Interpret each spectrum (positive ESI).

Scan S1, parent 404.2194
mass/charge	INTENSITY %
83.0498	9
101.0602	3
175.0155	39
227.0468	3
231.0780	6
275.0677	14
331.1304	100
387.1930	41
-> Likely metal adduct ion. Retention 9.5 min.

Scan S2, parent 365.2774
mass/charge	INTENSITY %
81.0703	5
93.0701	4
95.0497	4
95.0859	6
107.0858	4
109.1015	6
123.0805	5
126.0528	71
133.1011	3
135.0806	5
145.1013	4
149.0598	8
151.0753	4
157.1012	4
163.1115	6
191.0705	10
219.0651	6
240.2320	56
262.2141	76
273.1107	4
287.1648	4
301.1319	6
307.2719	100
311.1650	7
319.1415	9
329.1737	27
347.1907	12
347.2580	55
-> Fragments with one fitting formula: 135.0806 C9H11O+, 109.1015 C8H13+, 95.0859 C7H11+, 81.0703 C6H9+. Retention 8.5 min.

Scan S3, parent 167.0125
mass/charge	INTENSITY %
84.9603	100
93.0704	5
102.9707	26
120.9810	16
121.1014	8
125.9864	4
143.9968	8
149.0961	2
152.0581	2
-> Likely inorganic or metal-containing ion. Retention 9.4 min.

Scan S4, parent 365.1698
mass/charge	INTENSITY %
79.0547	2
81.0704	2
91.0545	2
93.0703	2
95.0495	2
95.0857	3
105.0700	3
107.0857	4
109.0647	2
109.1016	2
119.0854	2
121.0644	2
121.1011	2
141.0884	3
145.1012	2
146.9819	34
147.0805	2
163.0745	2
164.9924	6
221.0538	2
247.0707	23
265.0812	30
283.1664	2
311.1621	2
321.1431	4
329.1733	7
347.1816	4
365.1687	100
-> Likely bis(2-butoxyethyl) 2-hydroxyethyl phosphate, CCCCOCCOP(=O)(OCCO)OCCOCCCC (C14H31O7P, [M+Na]+). Class: Organic phosphoric acids and derivatives. Retention 8.1 min.
Candidates for C14H31O7P [M+Na]+, with the chance of each: bis(2-butoxyethyl) 2-hydroxyethyl phosphate, CCCCOCCOP(=O)(OCCO)OCCOCCCC: 0.70 | none of these: 0.30

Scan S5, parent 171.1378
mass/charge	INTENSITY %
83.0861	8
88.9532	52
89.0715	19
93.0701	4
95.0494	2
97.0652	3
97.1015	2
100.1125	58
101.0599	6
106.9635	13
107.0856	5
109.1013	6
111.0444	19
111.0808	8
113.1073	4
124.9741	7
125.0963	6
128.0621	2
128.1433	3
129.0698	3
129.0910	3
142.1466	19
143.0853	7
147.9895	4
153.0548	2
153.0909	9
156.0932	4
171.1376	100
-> Likely formula C10H18O2 ([M+H]+, ion C10H19O2+). Much of the strong signal is not assigned to this ion. Retention 8.5 min.

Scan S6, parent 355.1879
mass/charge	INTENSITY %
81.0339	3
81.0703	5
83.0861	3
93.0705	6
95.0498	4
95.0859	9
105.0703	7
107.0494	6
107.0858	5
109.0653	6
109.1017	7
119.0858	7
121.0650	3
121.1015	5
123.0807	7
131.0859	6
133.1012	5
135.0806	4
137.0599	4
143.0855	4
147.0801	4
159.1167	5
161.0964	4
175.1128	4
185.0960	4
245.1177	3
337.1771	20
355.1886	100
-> Best ion formula, uncertain: C20H28NaO4+. Retention 9.0 min.

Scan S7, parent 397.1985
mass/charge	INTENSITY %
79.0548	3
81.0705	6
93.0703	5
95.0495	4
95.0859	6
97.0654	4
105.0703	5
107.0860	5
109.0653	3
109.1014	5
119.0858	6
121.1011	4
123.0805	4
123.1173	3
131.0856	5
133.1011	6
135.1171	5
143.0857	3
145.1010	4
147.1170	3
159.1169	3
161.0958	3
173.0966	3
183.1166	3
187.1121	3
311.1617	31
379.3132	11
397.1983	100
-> Likely formula C22H30O5 ([M+Na]+, ion C22H30NaO5+). Retention 9.5 min.

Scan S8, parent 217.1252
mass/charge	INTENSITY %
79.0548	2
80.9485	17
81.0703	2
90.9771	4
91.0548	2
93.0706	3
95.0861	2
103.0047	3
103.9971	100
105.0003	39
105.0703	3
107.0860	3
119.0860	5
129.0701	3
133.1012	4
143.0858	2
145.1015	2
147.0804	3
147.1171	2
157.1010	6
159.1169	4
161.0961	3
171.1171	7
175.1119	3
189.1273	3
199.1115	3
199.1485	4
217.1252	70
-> Unknown. Retention 9.4 min.

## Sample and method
Source given for the study: environmental samples
Instrument: Q Exactive
Material: seawater dissolved organic matter
Method: DDA acquisition, positive mode
Study: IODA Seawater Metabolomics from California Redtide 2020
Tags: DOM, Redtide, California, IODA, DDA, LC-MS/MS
